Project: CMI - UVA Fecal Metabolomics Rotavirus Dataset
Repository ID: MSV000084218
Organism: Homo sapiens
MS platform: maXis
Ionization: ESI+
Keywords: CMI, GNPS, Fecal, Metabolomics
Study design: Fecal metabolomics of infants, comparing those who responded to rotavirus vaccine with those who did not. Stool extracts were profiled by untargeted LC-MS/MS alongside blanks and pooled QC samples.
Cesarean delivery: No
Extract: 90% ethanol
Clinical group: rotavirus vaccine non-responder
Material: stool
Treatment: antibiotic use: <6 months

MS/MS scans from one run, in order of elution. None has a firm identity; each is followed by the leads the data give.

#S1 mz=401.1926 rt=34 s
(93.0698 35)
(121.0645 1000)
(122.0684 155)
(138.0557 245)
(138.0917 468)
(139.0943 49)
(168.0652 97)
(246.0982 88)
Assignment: Low-mass fragments fit 138.0917 C8H12NO+, 138.0557 C7H8NO2+. Candidate ion formulas, none certain: C18H29N2O8+ (76% of fragment height).

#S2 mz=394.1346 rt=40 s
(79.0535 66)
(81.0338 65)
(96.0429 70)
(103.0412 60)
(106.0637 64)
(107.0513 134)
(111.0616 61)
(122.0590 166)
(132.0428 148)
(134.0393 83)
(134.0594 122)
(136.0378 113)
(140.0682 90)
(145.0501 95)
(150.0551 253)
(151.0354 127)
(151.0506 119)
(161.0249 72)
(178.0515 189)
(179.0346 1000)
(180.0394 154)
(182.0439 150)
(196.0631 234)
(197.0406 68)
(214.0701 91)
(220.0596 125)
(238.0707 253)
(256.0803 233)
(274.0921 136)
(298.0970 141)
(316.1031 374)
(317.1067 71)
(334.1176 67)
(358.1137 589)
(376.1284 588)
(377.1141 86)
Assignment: Ion formula C15H24NO11+; adduct and structure open. This scan alone may not settle the call.

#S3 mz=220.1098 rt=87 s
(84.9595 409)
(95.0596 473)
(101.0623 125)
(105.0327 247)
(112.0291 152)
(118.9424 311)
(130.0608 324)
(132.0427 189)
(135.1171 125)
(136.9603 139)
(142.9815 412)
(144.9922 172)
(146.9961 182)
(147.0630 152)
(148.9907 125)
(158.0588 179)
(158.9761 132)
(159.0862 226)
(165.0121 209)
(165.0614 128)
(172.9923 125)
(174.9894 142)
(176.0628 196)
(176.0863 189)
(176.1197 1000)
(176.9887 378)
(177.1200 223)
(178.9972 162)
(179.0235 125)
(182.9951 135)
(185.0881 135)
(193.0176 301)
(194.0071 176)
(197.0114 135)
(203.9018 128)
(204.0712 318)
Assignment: Precursor loses CO2 to 176.1197.

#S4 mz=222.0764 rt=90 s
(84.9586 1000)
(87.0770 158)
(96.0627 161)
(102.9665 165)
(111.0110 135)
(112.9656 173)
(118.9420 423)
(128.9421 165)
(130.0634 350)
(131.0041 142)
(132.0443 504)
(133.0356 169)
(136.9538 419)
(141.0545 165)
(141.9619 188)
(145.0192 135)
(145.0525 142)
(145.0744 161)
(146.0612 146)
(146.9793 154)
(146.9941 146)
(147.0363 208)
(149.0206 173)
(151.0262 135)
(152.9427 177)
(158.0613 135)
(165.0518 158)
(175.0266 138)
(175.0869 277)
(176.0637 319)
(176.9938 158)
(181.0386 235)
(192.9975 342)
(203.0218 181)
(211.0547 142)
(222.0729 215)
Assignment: Low-mass fragments fit 141.0545 C7H9O3+.

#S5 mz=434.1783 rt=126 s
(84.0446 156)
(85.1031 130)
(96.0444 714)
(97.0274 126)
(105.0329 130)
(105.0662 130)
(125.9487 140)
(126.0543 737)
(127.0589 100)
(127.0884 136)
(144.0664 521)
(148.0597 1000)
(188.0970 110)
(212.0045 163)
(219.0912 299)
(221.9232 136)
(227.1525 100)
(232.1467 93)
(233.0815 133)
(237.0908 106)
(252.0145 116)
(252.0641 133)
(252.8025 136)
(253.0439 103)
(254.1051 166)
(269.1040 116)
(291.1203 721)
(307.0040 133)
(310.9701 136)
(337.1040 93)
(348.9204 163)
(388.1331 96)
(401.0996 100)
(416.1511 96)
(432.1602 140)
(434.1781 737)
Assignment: Low-mass fragments fit 105.0662 C3H9N2O2+, 96.0444 C5H6NO+, 84.0446 C4H6NO+.

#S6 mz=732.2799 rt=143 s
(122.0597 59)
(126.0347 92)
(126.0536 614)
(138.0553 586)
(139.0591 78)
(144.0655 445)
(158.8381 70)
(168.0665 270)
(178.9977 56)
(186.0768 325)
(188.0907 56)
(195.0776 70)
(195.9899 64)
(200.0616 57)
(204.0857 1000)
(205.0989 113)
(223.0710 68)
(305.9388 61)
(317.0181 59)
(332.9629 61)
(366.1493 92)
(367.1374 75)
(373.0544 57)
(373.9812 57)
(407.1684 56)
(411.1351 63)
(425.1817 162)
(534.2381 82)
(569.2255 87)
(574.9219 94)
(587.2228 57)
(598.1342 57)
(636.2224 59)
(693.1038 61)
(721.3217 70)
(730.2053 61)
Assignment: Low-mass fragments fit 144.0655 C6H10NO3+, 138.0553 C7H8NO2+.

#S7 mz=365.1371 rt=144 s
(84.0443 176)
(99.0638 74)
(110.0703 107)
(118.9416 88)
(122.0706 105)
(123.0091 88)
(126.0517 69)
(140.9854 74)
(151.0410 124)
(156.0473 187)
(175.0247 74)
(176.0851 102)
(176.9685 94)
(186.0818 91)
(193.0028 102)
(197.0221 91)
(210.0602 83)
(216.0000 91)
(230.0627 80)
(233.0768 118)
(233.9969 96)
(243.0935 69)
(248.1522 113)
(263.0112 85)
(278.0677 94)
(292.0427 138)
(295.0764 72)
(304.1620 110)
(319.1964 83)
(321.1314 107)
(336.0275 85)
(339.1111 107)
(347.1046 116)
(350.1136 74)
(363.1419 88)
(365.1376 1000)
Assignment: Best ion formula, uncertain: C20H22NaO5+. This scan alone may not settle the call.

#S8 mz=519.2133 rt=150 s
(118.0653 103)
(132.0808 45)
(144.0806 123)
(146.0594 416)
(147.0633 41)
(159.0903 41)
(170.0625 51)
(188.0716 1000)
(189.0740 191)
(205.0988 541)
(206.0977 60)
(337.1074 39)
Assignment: Low-mass fragments fit 144.0806 C10H10N+, 118.0653 C8H8N+.
